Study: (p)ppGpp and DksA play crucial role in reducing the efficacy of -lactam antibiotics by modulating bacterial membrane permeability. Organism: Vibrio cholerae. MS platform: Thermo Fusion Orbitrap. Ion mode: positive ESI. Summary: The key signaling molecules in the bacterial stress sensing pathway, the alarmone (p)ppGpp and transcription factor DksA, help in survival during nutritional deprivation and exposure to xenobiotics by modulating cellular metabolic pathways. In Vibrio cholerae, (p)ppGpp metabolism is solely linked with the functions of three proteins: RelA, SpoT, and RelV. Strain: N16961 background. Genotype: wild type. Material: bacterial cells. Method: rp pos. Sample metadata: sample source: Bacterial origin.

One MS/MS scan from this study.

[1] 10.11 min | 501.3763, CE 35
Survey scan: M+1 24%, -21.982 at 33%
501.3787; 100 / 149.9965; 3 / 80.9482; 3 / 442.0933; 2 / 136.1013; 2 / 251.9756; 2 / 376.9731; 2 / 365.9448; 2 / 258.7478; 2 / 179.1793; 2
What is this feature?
The ion is C26H54NaO7+. This ion alone may not settle the call.
